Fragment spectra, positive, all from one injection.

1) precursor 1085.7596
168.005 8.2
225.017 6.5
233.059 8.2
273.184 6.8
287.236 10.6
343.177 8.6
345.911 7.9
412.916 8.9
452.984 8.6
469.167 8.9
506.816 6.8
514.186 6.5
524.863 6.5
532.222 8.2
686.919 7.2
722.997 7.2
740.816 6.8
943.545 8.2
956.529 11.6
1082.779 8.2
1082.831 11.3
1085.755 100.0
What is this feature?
Ion formula probably C54H110NaO19+. Another ion of the same compound would help confirm this. Elutes at 6.9 min.

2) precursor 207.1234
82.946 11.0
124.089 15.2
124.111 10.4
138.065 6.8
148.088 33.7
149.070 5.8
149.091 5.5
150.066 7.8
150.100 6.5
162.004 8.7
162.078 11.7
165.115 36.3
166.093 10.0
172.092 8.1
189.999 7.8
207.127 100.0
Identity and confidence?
Candidate ion formulas, none certain: C10H15N4O+ (score 0.16, explains 55%). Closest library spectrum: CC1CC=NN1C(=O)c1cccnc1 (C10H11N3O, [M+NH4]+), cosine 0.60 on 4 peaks; too weak to name it. Elutes at 7.4 min.

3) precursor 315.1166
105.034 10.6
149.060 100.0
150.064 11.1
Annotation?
Candidate ion formulas, none certain: C11H20N2NaO7+ (score 0.12, explains 72%). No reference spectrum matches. Elutes at 5.0 min.

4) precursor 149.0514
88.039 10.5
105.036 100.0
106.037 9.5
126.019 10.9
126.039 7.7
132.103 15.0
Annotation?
By mass alone: 88.039 C3H6NO2+. No formula scored well. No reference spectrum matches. Elutes at 2.1 min.

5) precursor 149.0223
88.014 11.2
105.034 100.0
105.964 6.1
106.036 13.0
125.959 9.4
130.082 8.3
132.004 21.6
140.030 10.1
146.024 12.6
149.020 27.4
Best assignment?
Candidate ion formulas, none certain: C8H5O3+ (score 0.81, explains 36%). Top candidate: [M+H]+ of C8H4O3. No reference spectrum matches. Elutes at 1.2 min.

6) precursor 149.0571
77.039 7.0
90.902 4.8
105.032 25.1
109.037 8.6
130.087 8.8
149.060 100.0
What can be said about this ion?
By mass alone: 77.039 C6H5+. No formula scored well. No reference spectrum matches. Elutes at 5.7 min.

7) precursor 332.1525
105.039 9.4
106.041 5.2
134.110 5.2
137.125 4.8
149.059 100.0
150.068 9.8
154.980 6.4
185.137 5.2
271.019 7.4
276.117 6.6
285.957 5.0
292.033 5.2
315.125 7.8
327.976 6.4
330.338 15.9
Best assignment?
Candidate ion formulas, none certain: C18H23ClN3O+ (score 0.33, explains 44%); C15H26NO5S+ (score 0.27, explains 48%). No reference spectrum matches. Elutes at 5.8 min.

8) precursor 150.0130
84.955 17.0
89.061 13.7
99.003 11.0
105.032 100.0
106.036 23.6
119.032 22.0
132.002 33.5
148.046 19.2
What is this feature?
Mass differences fit H2O to 132.002. No formula scored well. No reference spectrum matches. Elutes at 2.6 min.

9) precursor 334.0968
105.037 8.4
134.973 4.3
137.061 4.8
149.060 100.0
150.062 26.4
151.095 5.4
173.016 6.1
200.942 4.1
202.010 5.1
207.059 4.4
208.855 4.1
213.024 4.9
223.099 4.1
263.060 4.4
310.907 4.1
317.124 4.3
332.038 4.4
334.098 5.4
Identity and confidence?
No formula scored well. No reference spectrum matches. Elutes at 3.6 min.

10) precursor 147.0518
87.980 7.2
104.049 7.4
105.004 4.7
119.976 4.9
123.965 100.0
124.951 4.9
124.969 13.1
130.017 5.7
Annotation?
Likely inorganic or metal-containing ion. Elutes at 8.2 min.

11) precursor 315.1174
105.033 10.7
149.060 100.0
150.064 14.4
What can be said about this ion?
Candidate ion formulas, none certain: C11H20N2NaO7+ (score 0.08, explains 69%). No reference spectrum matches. Elutes at 4.3 min.

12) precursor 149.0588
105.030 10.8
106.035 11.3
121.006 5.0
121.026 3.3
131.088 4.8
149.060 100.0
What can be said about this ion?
Ion formula probably C9H9O2+. Elutes at 6.1 min.

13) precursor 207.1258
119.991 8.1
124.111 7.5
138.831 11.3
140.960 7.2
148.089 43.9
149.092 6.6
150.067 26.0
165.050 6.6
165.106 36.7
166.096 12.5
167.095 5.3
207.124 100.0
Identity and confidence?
Ion formula probably C10H15N4O+. A better scan would help confirm this. Elutes at 8.1 min.

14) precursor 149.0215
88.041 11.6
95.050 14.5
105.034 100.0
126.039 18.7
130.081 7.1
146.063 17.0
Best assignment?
No formula scored well. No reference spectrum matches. Elutes at 4.5 min.

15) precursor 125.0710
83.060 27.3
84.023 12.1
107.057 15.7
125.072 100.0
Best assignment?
Ion C6H9N2O+, likely [M+H]+ of C6H8N2O; structure open. Elutes at 7.6 min.

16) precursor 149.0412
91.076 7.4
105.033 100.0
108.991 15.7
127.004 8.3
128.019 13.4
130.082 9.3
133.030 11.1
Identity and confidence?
No formula scored well. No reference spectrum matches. Elutes at 1.5 min.

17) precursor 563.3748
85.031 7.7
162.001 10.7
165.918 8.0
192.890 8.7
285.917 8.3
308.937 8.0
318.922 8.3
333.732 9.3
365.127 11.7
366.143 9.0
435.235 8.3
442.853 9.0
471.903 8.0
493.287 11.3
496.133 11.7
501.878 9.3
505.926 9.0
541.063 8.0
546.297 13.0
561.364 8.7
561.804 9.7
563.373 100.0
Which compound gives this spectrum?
Ion formula probably C27H56NaO10+. Another ion of the same compound would help confirm this. Elutes at 4.5 min.

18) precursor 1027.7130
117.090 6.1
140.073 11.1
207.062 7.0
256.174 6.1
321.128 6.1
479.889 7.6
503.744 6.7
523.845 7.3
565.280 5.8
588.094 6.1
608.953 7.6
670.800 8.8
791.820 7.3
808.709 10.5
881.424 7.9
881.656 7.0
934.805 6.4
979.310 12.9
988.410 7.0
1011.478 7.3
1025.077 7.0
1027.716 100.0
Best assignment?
Ion formula probably C51H104NaO18+. Another ion of the same compound would help confirm this. Elutes at 6.6 min.

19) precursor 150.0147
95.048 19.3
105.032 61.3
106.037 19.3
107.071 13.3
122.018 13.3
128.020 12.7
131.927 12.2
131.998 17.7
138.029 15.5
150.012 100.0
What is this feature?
No formula scored well. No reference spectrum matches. Elutes at 2.0 min.

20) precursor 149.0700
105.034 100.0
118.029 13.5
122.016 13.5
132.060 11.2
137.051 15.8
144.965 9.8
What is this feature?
Candidate ion formulas, none certain: C8H9N2O+ (score 0.22, explains 49%). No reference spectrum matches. Elutes at 1.7 min.

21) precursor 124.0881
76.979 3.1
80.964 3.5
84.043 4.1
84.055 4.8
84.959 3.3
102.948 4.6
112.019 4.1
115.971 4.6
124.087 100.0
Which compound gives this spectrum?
Ion formula probably C6H10N3+. A better scan would help confirm this. Elutes at 4.3 min.

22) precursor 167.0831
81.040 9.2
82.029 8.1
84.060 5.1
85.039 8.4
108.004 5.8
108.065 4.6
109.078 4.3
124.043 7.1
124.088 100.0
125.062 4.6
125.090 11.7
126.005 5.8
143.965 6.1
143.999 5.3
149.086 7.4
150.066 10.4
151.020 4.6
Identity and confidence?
By mass alone: 82.029 C4H4NO+. No formula scored well. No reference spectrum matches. Elutes at 8.1 min.

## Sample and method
MS platform: impact
Sample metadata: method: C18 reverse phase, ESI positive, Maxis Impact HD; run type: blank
Title: Malawi Legume Study
